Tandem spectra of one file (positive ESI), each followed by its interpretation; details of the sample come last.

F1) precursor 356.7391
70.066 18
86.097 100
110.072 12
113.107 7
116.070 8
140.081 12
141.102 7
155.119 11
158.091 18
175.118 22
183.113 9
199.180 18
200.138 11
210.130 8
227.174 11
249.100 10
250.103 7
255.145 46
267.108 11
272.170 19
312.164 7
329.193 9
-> Fragments with one fitting formula: 155.119 C8H15N2O+, 110.072 C5H8N3+, 86.097 C5H12N+, 70.066 C4H8N+. Eluted at 192 s.

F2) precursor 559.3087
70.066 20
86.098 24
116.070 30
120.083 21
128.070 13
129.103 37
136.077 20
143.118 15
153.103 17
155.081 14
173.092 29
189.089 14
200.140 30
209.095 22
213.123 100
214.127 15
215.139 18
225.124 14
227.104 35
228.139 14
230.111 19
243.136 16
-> Likely formula C24H42N6O9 ([M+H]+, ion C24H43N6O9+). This scan alone may not settle the call. Eluted at 198 s.
Assigned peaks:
- 70.066 C4H8N+
- 116.070 C5H10NO2+
- 128.070 C6H10NO2+
- 129.103 C6H13N2O+
- 136.077 C8H10NO+
- 143.118 C7H15N2O+
- 153.103 C8H13N2O+
- 173.092 C7H13N2O3+
- 189.089 C8H9N6+
- 200.140 C9H18N3O2+
- 209.095 C13H11N3+•
- 213.123 C10H17N2O3+
- 215.139 C10H19N2O3+
- 225.124 C11H17N2O3+
- 227.104 C11H11N6+
- 228.139 C15H18NO+
- 243.136 C12H15N6+

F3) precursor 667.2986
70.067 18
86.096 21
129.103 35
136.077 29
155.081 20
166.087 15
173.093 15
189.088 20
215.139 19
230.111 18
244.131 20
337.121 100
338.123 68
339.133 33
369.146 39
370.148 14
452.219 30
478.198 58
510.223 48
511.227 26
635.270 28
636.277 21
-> Ion formula probably C34H43N4O10+. Eluted at 220 s.
Assigned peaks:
- 86.096 C5H12N+
- 129.103 C6H13N2O+
- 136.077 C8H10NO+
- 155.081 C7H11N2O2+
- 166.087 C9H12NO2+
- 173.093 C7H13N2O3+
- 189.088 C7H13N2O4+
- 215.139 C10H19N2O3+
- 337.121 C22H15N3O+•
- 338.123 C16H20NO7+
- 339.133 C19H19N2O4+
- 369.146 C20H21N2O5+
- 452.219 C25H30N3O5+
- 478.198 C26H28N3O6+
- 510.223 C27H32N3O7+
- 635.270 C33H39N4O9+ (loss of CH4O)

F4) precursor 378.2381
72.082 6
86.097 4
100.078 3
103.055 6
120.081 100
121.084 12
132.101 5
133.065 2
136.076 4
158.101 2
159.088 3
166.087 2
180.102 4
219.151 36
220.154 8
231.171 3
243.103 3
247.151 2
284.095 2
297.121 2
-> Likely formula C20H31N3O4 ([M+H]+, ion C20H32N3O4+). Eluted at 221 s.
Possible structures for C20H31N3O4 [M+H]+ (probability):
- Phe-Val-Ile, CCC(C)C(NC(=O)C(NC(=O)C(N)Cc1ccccc1)C(C)C)C(=O)O, p=0.05
- Phe-Leu-Val, CC(C)CC(NC(=O)C(N)Cc1ccccc1)C(=O)NC(C(=O)O)C(C)C, p=0.05
- Phe-Ile-Val, CCC(C)C(NC(=O)C(N)Cc1ccccc1)C(=O)NC(C(=O)O)C(C)C, p=0.04
- none of these, p=0.86
Assigned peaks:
- 72.082 C4H10N+
- 86.097 C5H12N+
- 103.055 C8H7+
- 120.081 C8H10N+
- 132.101 C6H14NO2+
- 180.102 C10H14NO2+

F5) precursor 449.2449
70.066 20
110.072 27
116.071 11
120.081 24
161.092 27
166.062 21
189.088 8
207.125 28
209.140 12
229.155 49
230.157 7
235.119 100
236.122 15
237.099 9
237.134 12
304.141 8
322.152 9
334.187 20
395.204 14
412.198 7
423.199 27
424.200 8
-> Probably not a sample metabolite as such: magnesium adduct ion, MgC17H37N4O8+. Eluted at 222 s.

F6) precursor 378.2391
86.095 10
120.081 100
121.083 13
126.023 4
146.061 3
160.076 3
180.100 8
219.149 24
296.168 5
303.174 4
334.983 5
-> Likely formula C20H31N3O4 ([M+H]+, ion C20H32N3O4+). Eluted at 222 s.
Possible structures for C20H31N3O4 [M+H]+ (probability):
- Phe-Val-Ile, CCC(C)C(NC(=O)C(NC(=O)C(N)Cc1ccccc1)C(C)C)C(=O)O, p=0.05
- Phe-Leu-Val, CC(C)CC(NC(=O)C(N)Cc1ccccc1)C(=O)NC(C(=O)O)C(C)C, p=0.05
- Phe-Ile-Val, CCC(C)C(NC(=O)C(N)Cc1ccccc1)C(=O)NC(C(=O)O)C(C)C, p=0.04
- none of these, p=0.86
Assigned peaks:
- 120.081 C8H10N+
- 219.149 C13H19N2O+

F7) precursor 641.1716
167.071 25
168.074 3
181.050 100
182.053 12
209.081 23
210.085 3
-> Ion formula probably C28H33O17+. Eluted at 228 s.
Assigned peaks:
- 167.071 C9H11O3+
- 181.050 C9H9O4+
- 209.081 C11H13O4+

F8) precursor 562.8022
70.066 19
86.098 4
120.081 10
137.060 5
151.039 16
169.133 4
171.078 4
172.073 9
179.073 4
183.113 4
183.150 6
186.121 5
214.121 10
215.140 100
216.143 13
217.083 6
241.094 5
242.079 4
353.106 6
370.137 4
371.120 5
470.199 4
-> Fragments with one fitting formula: 120.081 C8H10N+, 70.066 C4H8N+. Eluted at 231 s.

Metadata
Sample origin: Acinonyx jubatus
Mass spectrometer: maXis
Sample: material: feces; time: DAY 88; method: C18 positive ESI maXis; health: healthy
Title: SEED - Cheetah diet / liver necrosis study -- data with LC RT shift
